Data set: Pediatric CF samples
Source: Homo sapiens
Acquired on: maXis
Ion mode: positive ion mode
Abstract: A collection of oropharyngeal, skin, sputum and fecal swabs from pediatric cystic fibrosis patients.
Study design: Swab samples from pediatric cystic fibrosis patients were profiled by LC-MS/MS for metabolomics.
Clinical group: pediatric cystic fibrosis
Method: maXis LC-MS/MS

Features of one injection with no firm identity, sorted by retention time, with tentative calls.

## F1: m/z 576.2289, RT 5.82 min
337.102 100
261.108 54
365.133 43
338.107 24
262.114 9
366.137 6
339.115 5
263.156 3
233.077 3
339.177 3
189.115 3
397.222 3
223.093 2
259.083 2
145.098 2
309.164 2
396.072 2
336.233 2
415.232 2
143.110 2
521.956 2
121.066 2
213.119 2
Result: Best ion formula, uncertain: C31H36NaO9+. The selected precursor is its M+1 isotope peak. (p = 0.67)

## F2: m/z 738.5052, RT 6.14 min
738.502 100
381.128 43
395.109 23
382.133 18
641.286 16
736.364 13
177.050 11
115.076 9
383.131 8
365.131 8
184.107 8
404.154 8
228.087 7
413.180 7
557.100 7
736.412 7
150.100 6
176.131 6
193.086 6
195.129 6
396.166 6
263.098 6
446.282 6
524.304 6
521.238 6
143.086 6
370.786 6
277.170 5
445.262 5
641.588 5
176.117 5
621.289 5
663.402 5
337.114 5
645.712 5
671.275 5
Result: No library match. Formula: undetermined. Low-mass fragments fit 143.086 C11H11+, 115.076 C6H11O2+.

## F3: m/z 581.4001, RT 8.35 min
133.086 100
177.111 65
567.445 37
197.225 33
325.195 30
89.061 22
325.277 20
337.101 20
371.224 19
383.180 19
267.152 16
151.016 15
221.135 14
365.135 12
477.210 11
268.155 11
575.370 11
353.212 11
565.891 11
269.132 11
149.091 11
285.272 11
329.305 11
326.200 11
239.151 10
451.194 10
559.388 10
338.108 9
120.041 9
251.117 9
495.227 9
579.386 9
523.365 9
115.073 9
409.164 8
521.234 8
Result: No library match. Formula: undetermined. Low-mass fragments fit 149.091 C5H13N2O3+, 133.086 C6H13O3+.
